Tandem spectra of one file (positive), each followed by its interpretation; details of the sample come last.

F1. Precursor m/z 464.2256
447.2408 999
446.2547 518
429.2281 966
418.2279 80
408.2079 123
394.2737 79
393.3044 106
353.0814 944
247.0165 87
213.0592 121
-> Ion formula probably C24H34NO8+. Another ion of the same compound would help confirm this. Some main peaks are unassigned, so the spectrum may be mixed. Observed at 10.3 min.

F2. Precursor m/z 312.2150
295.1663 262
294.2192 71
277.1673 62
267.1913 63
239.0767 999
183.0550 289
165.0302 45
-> The ion is C17H30NO4+. This scan alone may not settle the call. Some main peaks are unassigned, so the spectrum may be mixed. Observed at 10.3 min.

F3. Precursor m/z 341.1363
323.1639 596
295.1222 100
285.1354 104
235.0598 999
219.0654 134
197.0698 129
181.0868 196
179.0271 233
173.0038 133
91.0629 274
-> Ion formula probably C20H21O5+. Some main peaks are unassigned, so the spectrum may be mixed. Observed at 10.3 min.

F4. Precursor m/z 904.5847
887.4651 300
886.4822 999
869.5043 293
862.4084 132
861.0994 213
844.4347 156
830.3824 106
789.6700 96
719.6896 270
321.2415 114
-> Ion formula probably C47H87NO13P+. This scan alone may not settle the call. Some main peaks are unassigned, so the spectrum may be mixed. Observed at 10.4 min.

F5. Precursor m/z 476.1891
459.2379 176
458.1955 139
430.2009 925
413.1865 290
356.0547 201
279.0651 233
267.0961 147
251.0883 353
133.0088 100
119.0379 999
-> Ion formula probably C24H30NO9+. This scan alone may not settle the call. Observed at 10.5 min.

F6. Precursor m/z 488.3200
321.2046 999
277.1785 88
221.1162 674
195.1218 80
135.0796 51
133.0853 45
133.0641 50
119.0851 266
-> Low-mass fragments fit 135.0796 C9H11O+, 119.0851 C9H11+. No confident formula. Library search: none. Observed at 10.5 min.

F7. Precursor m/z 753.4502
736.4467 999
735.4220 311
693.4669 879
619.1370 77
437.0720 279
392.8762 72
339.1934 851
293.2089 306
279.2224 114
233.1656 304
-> Candidate ion formulas, none certain: C37H70O13P+ (score 0.29, explains 56%). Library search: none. Observed at 10.6 min.

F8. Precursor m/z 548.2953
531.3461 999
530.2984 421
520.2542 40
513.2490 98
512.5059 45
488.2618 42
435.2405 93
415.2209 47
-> Ion formula probably C33H42NO6+. This scan alone may not settle the call. Some main peaks are unassigned, so the spectrum may be mixed. Observed at 10.6 min.

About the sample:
Organism: Homo sapiens
Instrument: LTQ Orbitrap Velos
Study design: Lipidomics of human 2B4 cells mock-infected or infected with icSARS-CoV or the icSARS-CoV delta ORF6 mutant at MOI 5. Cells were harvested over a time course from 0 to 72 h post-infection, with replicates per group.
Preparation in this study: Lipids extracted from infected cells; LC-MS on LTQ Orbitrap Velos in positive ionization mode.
Material: cells
Strain: 2B4
Dose: MOI 5
Method: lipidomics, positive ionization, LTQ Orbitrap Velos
Time: 24 h post-infection
Treatment: icSARS-CoV infection
Data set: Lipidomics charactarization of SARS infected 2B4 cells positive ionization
